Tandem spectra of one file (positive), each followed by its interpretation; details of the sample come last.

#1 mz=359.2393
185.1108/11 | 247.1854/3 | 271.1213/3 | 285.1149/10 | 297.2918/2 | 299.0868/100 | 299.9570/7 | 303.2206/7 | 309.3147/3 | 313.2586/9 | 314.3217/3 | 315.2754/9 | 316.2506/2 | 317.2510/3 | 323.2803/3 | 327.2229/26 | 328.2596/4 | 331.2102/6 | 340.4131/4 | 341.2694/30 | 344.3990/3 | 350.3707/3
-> Reads as siloxane background ion. This scan alone may not settle the call. (p = 0.93). It comes off at 11.8 min.

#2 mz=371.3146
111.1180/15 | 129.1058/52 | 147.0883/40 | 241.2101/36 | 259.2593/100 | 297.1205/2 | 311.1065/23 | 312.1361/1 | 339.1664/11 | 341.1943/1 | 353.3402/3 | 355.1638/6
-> Ion formula probably C22H43O4+. This scan alone may not settle the call. Much of the strong signal is not assigned to this ion. It comes off at 11.8 min.

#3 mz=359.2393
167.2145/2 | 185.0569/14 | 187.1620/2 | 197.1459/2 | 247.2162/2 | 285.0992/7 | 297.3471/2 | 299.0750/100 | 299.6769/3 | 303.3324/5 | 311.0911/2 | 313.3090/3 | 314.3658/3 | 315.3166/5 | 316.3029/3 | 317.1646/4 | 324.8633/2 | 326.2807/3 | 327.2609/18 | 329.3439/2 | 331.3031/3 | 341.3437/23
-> Reads as siloxane background ion. This scan alone may not settle the call. (p = 0.93). It comes off at 11.8 min.

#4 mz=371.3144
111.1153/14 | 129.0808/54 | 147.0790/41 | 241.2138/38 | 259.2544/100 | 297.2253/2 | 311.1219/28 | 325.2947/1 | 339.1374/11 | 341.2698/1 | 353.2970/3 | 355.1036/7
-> Ion formula probably C22H43O4+. This scan alone may not settle the call. Much of the strong signal is not assigned to this ion. It comes off at 11.8 min.

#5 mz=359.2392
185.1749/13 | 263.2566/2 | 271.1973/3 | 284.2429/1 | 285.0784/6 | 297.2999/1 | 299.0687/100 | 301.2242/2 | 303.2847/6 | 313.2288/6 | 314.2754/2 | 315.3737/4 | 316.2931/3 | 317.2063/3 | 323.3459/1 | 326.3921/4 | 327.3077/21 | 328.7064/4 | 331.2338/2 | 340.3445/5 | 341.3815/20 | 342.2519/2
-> Reads as siloxane background ion. This scan alone may not settle the call. (p = 0.93). It comes off at 11.9 min.

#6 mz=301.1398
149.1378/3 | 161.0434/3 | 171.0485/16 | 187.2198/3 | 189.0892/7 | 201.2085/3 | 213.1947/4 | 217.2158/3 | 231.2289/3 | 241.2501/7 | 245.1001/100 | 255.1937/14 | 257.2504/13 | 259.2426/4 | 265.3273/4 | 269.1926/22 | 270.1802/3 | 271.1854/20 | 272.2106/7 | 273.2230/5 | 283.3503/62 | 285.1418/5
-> Ion formula probably C16H22NaO4+. Another ion of the same compound would help confirm this. Much of the strong signal is not assigned to this ion. It comes off at 11.9 min.

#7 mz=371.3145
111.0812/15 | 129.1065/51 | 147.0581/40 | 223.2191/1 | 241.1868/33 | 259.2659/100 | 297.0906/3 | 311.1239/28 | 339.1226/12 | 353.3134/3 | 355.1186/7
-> Ion formula probably C22H43O4+. This scan alone may not settle the call. Much of the strong signal is not assigned to this ion. It comes off at 11.9 min.

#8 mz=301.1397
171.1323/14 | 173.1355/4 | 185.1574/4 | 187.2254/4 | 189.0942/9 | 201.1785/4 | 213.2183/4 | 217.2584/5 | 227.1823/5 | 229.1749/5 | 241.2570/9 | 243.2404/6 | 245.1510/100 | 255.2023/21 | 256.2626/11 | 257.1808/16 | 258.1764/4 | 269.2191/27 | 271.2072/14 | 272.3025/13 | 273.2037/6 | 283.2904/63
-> Ion formula probably C16H22NaO4+. Another ion of the same compound would help confirm this. Much of the strong signal is not assigned to this ion. It comes off at 11.9 min.

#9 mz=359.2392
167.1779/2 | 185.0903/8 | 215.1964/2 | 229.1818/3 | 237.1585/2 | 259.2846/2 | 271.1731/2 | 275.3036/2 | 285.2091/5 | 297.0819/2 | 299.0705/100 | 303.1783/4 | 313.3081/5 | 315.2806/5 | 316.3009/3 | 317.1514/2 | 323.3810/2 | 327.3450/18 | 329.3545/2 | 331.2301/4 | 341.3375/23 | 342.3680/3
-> Reads as siloxane background ion. This scan alone may not settle the call. (p = 0.93). It comes off at 11.9 min.

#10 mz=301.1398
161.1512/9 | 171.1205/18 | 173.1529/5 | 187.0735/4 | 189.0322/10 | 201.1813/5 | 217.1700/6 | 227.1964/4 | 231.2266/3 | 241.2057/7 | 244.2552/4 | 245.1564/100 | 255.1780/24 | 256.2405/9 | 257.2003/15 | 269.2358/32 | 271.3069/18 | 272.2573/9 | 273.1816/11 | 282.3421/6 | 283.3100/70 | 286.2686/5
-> Ion formula probably C16H22NaO4+. Another ion of the same compound would help confirm this. Much of the strong signal is not assigned to this ion. It comes off at 11.9 min.

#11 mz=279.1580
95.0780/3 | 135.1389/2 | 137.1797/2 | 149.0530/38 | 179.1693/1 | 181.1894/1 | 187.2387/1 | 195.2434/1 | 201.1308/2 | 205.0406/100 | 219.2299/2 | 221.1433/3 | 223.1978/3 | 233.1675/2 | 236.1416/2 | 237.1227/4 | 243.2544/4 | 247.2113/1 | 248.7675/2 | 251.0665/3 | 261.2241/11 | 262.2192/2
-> Ion formula probably C16H23O4+. This scan alone may not settle the call. Much of the strong signal is not assigned to this ion. It comes off at 11.9 min.

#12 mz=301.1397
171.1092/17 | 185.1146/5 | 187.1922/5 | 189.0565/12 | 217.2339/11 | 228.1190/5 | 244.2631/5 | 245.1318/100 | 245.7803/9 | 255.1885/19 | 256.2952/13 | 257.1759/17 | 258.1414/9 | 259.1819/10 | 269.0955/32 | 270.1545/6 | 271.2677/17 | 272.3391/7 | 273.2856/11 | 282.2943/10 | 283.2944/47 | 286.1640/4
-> Ion formula probably C16H22NaO4+. Another ion of the same compound would help confirm this. Much of the strong signal is not assigned to this ion. It comes off at 11.9 min.

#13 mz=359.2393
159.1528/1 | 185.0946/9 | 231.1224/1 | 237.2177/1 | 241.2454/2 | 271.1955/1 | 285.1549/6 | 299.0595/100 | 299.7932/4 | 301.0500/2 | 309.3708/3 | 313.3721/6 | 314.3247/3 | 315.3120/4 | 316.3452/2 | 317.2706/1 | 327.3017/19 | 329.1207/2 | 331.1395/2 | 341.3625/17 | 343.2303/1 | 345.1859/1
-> Reads as siloxane background ion. This scan alone may not settle the call. (p = 0.93). It comes off at 11.9 min.

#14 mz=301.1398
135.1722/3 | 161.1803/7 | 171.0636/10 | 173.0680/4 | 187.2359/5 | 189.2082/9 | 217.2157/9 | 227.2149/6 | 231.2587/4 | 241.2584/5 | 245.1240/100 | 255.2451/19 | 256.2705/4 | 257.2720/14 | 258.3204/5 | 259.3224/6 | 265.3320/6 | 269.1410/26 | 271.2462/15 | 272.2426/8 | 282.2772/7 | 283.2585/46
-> Ion formula probably C16H22NaO4+. Another ion of the same compound would help confirm this. Much of the strong signal is not assigned to this ion. It comes off at 11.9 min.

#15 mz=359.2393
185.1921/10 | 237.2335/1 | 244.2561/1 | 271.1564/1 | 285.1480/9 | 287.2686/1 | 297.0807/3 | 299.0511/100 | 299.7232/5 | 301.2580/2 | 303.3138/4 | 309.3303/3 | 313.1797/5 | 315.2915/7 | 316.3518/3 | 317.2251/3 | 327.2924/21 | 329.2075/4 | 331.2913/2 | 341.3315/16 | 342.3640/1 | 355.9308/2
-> Reads as siloxane background ion. This scan alone may not settle the call. (p = 0.93). It comes off at 11.9 min.

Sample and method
Acquired on: LTQ Orbitrap Velos (Thermo Scientific)
Preparation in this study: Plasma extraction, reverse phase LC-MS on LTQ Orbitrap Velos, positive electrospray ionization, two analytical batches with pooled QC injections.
Sample: run type: pooled QC
Project: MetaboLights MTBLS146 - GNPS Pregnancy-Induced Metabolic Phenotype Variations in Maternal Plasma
Keywords: Homo sapiens
